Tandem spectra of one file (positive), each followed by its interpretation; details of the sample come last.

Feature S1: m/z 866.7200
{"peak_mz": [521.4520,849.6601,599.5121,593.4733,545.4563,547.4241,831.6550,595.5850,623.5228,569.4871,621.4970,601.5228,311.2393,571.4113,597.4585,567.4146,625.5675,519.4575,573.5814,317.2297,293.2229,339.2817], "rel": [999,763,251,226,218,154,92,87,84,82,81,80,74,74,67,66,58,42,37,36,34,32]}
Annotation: Ion formula probably C55H96NO6+. Elutes at 26.3 min.

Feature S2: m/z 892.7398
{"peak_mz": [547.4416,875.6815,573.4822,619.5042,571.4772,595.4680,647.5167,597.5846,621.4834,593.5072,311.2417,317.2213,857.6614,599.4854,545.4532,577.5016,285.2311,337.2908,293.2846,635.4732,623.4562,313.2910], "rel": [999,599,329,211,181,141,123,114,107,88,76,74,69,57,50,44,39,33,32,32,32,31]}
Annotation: Ion formula probably C57H98NO6+. Elutes at 26.3 min.

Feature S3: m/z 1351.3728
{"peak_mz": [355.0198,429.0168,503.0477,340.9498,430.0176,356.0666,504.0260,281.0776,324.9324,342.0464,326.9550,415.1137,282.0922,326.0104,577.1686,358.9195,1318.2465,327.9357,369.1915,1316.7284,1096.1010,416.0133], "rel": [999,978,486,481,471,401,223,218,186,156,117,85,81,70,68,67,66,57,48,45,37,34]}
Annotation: Likely siloxane background ion. A better scan would help confirm this. Confidence 0.93. Elutes at 26.3 min.

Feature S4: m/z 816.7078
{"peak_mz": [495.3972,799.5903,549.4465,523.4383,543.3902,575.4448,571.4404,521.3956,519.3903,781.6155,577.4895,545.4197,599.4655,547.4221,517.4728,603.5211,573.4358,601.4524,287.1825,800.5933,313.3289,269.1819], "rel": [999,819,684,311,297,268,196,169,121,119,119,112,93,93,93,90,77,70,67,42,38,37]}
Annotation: Ion formula probably C51H94NO6+. Much of the strong signal is not assigned to this ion. Elutes at 26.4 min.

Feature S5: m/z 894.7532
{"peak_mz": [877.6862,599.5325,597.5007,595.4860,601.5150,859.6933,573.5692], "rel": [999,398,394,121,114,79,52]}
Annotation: Ion formula probably C57H100NO6+. Elutes at 26.5 min.

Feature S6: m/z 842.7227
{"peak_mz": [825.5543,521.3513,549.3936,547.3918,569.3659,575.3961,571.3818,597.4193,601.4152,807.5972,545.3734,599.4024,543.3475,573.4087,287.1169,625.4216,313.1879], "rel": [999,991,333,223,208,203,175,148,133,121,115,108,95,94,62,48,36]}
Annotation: Ion formula probably C53H96NO6+. Much of the strong signal is not assigned to this ion. Elutes at 26.5 min.

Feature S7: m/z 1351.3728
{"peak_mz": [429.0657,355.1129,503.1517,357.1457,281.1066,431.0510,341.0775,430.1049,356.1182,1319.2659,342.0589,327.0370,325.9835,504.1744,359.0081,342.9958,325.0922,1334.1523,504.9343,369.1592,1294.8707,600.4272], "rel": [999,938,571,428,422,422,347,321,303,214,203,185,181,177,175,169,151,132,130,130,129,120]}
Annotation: Likely siloxane background ion. A better scan would help confirm this. Confidence 0.93. Elutes at 26.5 min.

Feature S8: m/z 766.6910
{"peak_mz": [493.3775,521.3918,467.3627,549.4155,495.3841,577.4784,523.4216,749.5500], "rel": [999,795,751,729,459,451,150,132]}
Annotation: Ion formula probably C47H92NO6+. Much of the strong signal is not assigned to this ion. Elutes at 26.5 min.

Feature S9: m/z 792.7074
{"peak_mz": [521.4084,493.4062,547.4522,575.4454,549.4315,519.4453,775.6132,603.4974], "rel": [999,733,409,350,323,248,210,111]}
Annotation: Ion formula probably C49H94NO6+. Much of the strong signal is not assigned to this ion. Elutes at 26.5 min.

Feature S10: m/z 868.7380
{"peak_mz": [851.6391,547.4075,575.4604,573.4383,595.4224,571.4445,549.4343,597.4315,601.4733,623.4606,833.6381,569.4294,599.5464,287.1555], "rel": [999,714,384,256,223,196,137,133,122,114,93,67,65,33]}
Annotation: Ion formula probably C55H98NO6+. Much of the strong signal is not assigned to this ion. Elutes at 26.5 min.

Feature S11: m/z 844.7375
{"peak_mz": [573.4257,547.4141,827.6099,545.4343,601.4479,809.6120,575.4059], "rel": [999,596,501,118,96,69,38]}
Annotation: Ion formula C53H98NO6+; adduct and structure open. A better scan would help confirm this. Much of the strong signal is not assigned to this ion. Elutes at 26.6 min.

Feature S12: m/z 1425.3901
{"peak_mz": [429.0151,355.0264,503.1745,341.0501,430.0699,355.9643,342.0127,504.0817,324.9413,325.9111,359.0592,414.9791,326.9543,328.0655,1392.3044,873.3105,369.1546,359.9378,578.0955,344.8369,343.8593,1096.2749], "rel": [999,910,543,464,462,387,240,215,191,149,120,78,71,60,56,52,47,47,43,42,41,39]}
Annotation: Likely siloxane background ion. A better scan would help confirm this. Confidence 0.93. Elutes at 26.6 min.

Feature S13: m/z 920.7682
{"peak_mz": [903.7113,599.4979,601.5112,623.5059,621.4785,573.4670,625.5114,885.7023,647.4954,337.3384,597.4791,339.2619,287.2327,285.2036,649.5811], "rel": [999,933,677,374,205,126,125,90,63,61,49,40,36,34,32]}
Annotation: Ion formula C59H102NO6+; adduct and structure open. Elutes at 26.7 min.

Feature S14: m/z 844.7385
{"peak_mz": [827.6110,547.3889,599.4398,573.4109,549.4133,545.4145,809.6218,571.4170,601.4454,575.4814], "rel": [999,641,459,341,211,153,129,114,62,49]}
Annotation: Ion formula probably C53H98NO6+. Much of the strong signal is not assigned to this ion. Elutes at 26.7 min.

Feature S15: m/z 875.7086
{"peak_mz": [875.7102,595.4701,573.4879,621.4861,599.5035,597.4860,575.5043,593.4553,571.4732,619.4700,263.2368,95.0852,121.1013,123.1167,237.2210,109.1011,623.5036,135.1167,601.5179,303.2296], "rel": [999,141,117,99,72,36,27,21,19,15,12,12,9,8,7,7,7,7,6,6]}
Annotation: Ion formula probably C55H96NaO6+. Elutes at 26.7 min.
Annotated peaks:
- 95.0852 C7H11+
- 109.1011 C8H13+
- 121.1013 C9H13+
- 123.1167 C9H15+
- 135.1167 C10H15+
- 237.2210 C16H29O+
- 263.2368 C18H31O+
- 303.2296 C18H32NaO2+
- 571.4732 C37H63O4+
- 575.5043 C37H67O4+
- 619.4700 C39H64NaO4+
- 875.7102 C55H96NaO6+ (precursor)

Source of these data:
Mass spectrometer: LTQ Velos ETD
Preparation in this study: Plasma extracted with MPLEx (chloroform/methanol 2:1); lipids analysed by UPLC CSH column, ESI positive mode, Velos-ETD Orbitrap with HCD/CID fragmentation.
Sample: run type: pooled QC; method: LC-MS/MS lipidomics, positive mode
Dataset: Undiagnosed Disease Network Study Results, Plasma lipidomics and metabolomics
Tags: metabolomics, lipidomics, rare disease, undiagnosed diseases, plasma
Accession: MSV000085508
